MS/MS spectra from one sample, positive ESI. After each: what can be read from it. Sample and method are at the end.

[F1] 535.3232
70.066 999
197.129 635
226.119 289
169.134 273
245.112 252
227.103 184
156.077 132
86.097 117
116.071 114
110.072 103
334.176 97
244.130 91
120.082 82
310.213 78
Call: Likely formula C26H42N6O6 ([M+H]+, ion C26H43N6O6+). It comes off at 449 s.
Candidates for C26H42N6O6 [M+H]+, with the chance of each: CCC(C)C1NC(=O)C2CCCN2C(=O)C(CCC(N)=O)NC(=O)C(C(C)C)NC(=O)C2CCCN2C1=O (in silico): 8% | CCC(C)C1NC(=O)C(C(C)C)NC(=O)C2CCCN2C(=O)CNC(=O)C2CCCN2C(=O)C(C)NC1=O (in silico): 3% | not listed: 89%
Fragment ions: 70.066 = C4H8N+ | 86.097 = C5H12N+ | 110.072 = C5H8N3+ | 116.071 = C5H10NO2+ | 120.082 = C8H10N+ | 156.077 = C6H10N3O2+ | 169.134 = C9H17N2O+ | 197.129 = C10H17N2O2+ | 226.119 = C10H16N3O3+ | 227.103 = C10H15N2O4+ | 244.130 = C10H18N3O4+ | 310.213 = C16H28N3O3+

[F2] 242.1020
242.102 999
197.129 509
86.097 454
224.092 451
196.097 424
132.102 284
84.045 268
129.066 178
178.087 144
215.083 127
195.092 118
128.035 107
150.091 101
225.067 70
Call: Likely formula C11H15NO5 ([M+H]+, ion C11H16NO5+). Likely class: Carboxylic acids and derivatives. It comes off at 455 s.
Fragment ions: 84.045 = C4H6NO+ | 86.097 = C5H12N+ | 128.035 = C5H6NO3+ | 150.091 = C9H12NO+ | 178.087 = C10H12NO2+ | 196.097 = C10H14NO3+ | 224.092 = C11H14NO4+ | 242.102 = precursor

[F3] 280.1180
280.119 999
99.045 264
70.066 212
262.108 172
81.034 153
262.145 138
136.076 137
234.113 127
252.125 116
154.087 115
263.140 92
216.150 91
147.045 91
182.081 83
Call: Likely formula C14H17NO5 ([M+H]+, ion C14H18NO5+). It comes off at 443 s.
Fragment ions: 70.066 = C4H8N+ | 81.034 = C5H5O+ | 99.045 = C5H7O2+ | 136.076 = C8H10NO+ | 147.045 = C9H7O2+ | 154.087 = C8H12NO2+ | 182.081 = C9H12NO3+ | 234.113 = C13H16NO3+ | 252.125 = C13H18NO4+ | 262.108 = C14H16NO4+ | 280.119 = precursor

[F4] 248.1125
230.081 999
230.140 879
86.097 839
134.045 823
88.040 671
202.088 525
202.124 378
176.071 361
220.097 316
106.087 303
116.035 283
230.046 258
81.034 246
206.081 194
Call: Ion formula probably C10H18NO6+. Likely class: Carboxylic acids and derivatives. It comes off at 453 s.
Fragment ions: 81.034 = C5H5O+ | 86.097 = C5H12N+ | 88.040 = C3H6NO2+ | 106.087 = C4H12NO2+ | 116.035 = C4H6NO3+ | 134.045 = C4H8NO4+ | 176.071 = C10H10NO2+

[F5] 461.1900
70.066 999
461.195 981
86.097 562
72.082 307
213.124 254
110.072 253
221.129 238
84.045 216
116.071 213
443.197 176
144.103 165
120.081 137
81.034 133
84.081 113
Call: Small ions: 144.103 C7H14NO2+, 120.081 C8H10N+, 116.071 C5H10NO2+, 110.072 C5H8N3+, 86.097 C5H12N+, 84.081 C5H10N+, 84.045 C4H6NO+, 81.034 C5H5O+, 72.082 C4H10N+, 70.066 C4H8N+. No formula scored well. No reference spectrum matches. It comes off at 448 s.

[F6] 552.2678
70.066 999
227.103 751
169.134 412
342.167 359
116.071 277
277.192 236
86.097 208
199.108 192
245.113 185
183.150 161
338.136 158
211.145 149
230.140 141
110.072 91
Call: Small ions: 169.134 C9H17N2O+, 116.071 C5H10NO2+, 110.072 C5H8N3+, 86.097 C5H12N+, 70.066 C4H8N+. No formula scored well. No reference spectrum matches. It comes off at 441 s.

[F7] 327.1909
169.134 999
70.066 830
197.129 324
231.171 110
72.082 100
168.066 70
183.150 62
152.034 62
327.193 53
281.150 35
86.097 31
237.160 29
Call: Ion formula probably C16H27N2O5+. Another ion of the same compound would help confirm this. It comes off at 451 s.
Fragment ions: 70.066 = C4H8N+ | 72.082 = C4H10N+ | 152.034 = C7H6NO3+ | 168.066 = C8H10NO3+ | 169.134 = C9H17N2O+ | 183.150 = C10H19N2O+ | 197.129 = C10H17N2O2+ | 231.171 = C11H23N2O3+ | 327.193 = precursor

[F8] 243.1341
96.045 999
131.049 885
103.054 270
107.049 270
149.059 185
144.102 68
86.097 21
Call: Ion formula probably C11H19N2O4+. Another ion of the same compound would help confirm this. It comes off at 447 s.
Fragment ions: 96.045 = C5H6NO+ | 103.054 = C8H7+ | 107.049 = C7H7O+ | 131.049 = C9H7O+ | 144.102 = C7H14NO2+ | 149.059 = C9H9O2+

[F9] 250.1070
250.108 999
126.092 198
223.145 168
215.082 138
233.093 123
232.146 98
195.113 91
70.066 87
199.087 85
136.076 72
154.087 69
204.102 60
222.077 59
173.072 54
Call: Ion formula probably C13H16NO4+. It comes off at 456 s.

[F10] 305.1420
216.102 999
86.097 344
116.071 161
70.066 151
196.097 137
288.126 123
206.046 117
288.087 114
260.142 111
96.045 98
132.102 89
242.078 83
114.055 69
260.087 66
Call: Small ions: 116.071 C5H10NO2+, 96.045 C5H6NO+, 86.097 C5H12N+, 70.066 C4H8N+. No formula scored well. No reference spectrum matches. It comes off at 455 s.

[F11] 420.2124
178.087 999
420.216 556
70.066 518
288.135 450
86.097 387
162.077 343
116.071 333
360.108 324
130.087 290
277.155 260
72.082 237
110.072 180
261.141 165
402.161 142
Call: Likely formula C21H29N3O6 ([M+H]+, ion C21H30N3O6+). It comes off at 456 s.
Fragment ions: 70.066 = C4H8N+ | 72.082 = C4H10N+ | 86.097 = C5H12N+ | 110.072 = C5H8N3+ | 116.071 = C5H10NO2+ | 130.087 = C6H12NO2+ | 162.077 = C6H12NO4+ | 178.087 = C10H12NO2+ | 277.155 = C15H21N2O3+ | 288.135 = C15H18N3O3+ | 420.216 = precursor

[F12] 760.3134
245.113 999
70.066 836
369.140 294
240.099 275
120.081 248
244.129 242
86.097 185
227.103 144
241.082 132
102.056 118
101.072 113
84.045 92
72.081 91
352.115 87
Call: Small ions: 120.081 C8H10N+, 102.056 C4H8NO2+, 101.072 C4H9N2O+, 86.097 C5H12N+, 72.081 C4H10N+, 70.066 C4H8N+. No formula scored well. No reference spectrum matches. It comes off at 456 s.

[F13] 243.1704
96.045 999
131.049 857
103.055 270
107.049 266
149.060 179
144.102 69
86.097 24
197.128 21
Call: Ion formula probably C12H23N2O3+. Likely class: Carboxylic acids and derivatives. This scan alone may not settle the call. It comes off at 447 s.
Fragment ions: 96.045 = C5H6NO+ | 103.055 = C8H7+ | 107.049 = C7H7O+ | 131.049 = C9H7O+ | 144.102 = C7H14NO2+

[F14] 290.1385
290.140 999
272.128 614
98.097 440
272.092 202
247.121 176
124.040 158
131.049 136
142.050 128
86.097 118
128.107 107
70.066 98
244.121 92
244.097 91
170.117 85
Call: Ion formula probably C16H20NO4+. It comes off at 449 s.
Fragment ions: 70.066 = C4H8N+ | 86.097 = C5H12N+ | 98.097 = C6H12N+ | 124.040 = C6H6NO2+ | 128.107 = C7H14NO+ | 131.049 = C9H7O+ | 142.050 = C6H8NO3+ | 170.117 = C9H16NO2+ | 244.097 = C14H14NO3+ | 247.121 = C14H17NO3+• | 272.128 = C16H18NO3+ | 290.140 = precursor

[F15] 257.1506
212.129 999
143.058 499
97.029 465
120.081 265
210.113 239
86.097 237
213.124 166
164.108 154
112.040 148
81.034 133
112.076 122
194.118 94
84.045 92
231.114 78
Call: Small ions: 164.108 C10H14NO+, 120.081 C8H10N+, 112.076 C6H10NO+, 112.040 C5H6NO2+, 97.029 C5H5O2+, 86.097 C5H12N+, 84.045 C4H6NO+, 81.034 C5H5O+. No formula scored well. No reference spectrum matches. It comes off at 442 s.

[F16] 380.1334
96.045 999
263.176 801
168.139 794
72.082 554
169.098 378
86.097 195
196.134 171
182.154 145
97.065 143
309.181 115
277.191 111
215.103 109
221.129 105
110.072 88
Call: Small ions: 169.098 C8H13N2O2+, 168.139 C10H18NO+, 110.072 C5H8N3+, 97.065 C6H9O+, 96.045 C5H6NO+, 86.097 C5H12N+, 72.082 C4H10N+. No formula scored well. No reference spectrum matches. It comes off at 451 s.

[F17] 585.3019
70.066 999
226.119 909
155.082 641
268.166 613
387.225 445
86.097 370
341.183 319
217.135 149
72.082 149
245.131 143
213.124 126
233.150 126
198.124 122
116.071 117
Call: Small ions: 155.082 C7H11N2O2+, 116.071 C5H10NO2+, 86.097 C5H12N+, 72.082 C4H10N+, 70.066 C4H8N+. No formula scored well. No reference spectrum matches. It comes off at 450 s.

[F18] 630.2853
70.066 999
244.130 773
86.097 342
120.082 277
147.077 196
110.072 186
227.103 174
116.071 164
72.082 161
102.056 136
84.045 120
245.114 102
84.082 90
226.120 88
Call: Small ions: 147.077 C5H11N2O3+, 120.082 C8H10N+, 116.071 C5H10NO2+, 110.072 C5H8N3+, 102.056 C4H8NO2+, 86.097 C5H12N+, 84.082 C5H10N+, 84.045 C4H6NO+, 72.082 C4H10N+, 70.066 C4H8N+. No formula scored well. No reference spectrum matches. It comes off at 448 s.

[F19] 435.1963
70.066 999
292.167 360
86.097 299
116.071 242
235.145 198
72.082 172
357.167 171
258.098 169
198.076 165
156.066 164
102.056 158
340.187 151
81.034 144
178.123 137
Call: Small ions: 156.066 C7H10NO3+, 116.071 C5H10NO2+, 102.056 C4H8NO2+, 86.097 C5H12N+, 81.034 C5H5O+, 72.082 C4H10N+, 70.066 C4H8N+. No formula scored well. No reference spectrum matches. It comes off at 440 s.

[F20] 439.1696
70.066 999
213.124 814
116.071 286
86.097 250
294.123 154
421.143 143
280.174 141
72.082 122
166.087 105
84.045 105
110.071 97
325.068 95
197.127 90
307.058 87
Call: Small ions: 116.071 C5H10NO2+, 86.097 C5H12N+, 84.045 C4H6NO+, 72.082 C4H10N+, 70.066 C4H8N+. No formula scored well. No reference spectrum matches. It comes off at 451 s.

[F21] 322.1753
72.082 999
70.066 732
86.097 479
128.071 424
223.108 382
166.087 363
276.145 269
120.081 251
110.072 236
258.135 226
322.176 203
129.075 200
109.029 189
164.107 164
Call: Ion formula probably C16H24N3O4+. It comes off at 449 s.
Candidates for C16H23N3O4 [M+H]+, with the chance of each: Val-Gly-Phe, CC(C)C(N)C(=O)NCC(=O)NC(Cc1ccccc1)C(=O)O: 13% | not listed: 87%
Fragment ions: 70.066 = C4H8N+ | 72.082 = C4H10N+ | 86.097 = C5H12N+ | 109.029 = C6H5O2+ | 110.072 = C5H8N3+ | 120.081 = C8H10N+ | 128.071 = C6H10NO2+ | 164.107 = C10H14NO+ | 166.087 = C9H12NO2+ | 223.108 = C11H15N2O3+ | 322.176 = precursor

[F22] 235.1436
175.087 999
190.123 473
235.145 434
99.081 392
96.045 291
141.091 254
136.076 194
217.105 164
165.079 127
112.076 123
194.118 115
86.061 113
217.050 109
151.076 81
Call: Ion formula probably C13H19N2O2+. It comes off at 451 s.
Fragment ions: 86.061 = C4H8NO+ | 96.045 = C5H6NO+ | 99.081 = C6H11O+ | 112.076 = C6H10NO+ | 136.076 = C8H10NO+ | 141.091 = C8H13O2+ | 151.076 = C9H11O2+ | 165.079 = C9H11NO2+• | 175.087 = C10H11N2O+ | 190.123 = C12H16NO+ | 194.118 = C11H16NO2+ | 235.145 = precursor

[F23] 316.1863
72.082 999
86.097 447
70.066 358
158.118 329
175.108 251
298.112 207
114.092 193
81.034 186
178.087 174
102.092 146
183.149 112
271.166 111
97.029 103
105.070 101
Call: Ion formula probably C14H26N3O5+. It comes off at 441 s.
Fragment ions: 70.066 = C4H8N+ | 72.082 = C4H10N+ | 81.034 = C5H5O+ | 86.097 = C5H12N+ | 97.029 = C5H5O2+ | 102.092 = C5H12NO+ | 105.070 = C8H9+ | 114.092 = C6H12NO+ | 158.118 = C8H16NO2+ | 175.108 = C7H15N2O3+ | 183.149 = C10H19N2O+ | 271.166 = C13H23N2O4+

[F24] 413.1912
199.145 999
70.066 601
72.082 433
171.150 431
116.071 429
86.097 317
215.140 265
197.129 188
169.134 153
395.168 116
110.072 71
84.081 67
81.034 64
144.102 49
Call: Small ions: 171.150 C9H19N2O+, 169.134 C9H17N2O+, 116.071 C5H10NO2+, 110.072 C5H8N3+, 86.097 C5H12N+, 84.081 C5H10N+, 81.034 C5H5O+, 72.082 C4H10N+, 70.066 C4H8N+. Ranked ion formulas (unconfirmed): C19H29N2O8+ 0.37. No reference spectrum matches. It comes off at 442 s.

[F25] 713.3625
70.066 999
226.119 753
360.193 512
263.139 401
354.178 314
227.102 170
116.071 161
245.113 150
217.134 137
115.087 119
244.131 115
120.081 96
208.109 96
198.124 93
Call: Tentatively NC(=O)CCC(NC(=O)C1CCCN1)C(=O)NC(CCC(N)=O)C(=O)N1CCCC1C(=O)NC(Cc1ccccc1)C(=O)N1CCCC1C(=O)O or a related isomer (C34H48N8O9, [M+H]+). Likely class: Polypeptides. It comes off at 453 s.
Fragment ions: 70.066 = C4H8N+ | 115.087 = C5H11N2O+ | 116.071 = C5H10NO2+ | 120.081 = C8H10N+ | 198.124 = C9H16N3O2+ | 208.109 = C10H14N3O2+ | 217.134 = C13H17N2O+ | 226.119 = C10H16N3O3+ | 227.102 = C8H13N5O3+• | 245.113 = C8H15N5O4+• | 360.193 = C19H26N3O4+

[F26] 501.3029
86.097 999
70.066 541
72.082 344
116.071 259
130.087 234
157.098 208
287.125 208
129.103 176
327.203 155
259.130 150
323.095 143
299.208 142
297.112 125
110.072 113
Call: Small ions: 157.098 C7H13N2O2+, 130.087 C6H12NO2+, 129.103 C6H13N2O+, 116.071 C5H10NO2+, 110.072 C5H8N3+, 86.097 C5H12N+, 72.082 C4H10N+, 70.066 C4H8N+. Ranked ion formulas (unconfirmed): C22H41N6O7+ 0.19. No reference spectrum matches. It comes off at 442 s.

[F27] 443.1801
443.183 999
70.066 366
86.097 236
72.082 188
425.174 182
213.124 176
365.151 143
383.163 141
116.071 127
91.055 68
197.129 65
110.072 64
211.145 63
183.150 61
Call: Small ions: 116.071 C5H10NO2+, 110.072 C5H8N3+, 91.055 C7H7+, 86.097 C5H12N+, 72.082 C4H10N+, 70.066 C4H8N+. No formula scored well. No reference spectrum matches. It comes off at 442 s.

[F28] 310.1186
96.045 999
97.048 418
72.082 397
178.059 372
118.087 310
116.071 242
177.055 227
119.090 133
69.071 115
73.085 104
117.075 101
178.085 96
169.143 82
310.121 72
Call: Ion formula probably C17H16N3O3+. Possibly formed in the source. It comes off at 455 s.

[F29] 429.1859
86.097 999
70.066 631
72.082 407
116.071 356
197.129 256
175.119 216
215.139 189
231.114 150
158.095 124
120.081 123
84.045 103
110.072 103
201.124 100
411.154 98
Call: Small ions: 120.081 C8H10N+, 116.071 C5H10NO2+, 110.072 C5H8N3+, 86.097 C5H12N+, 84.045 C4H6NO+, 72.082 C4H10N+, 70.066 C4H8N+. Ranked ion formulas (unconfirmed): C19H29N2O9+ 0.32. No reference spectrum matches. It comes off at 455 s.

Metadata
Source given for the study: cereal vinegar sediment (food)
Acquired on: Q Exactive HF-X
Material: cereal vinegar sediment
Method: positive mode, HSS T3, Q Exactive HF-X
Extract: 80% methanol
Title: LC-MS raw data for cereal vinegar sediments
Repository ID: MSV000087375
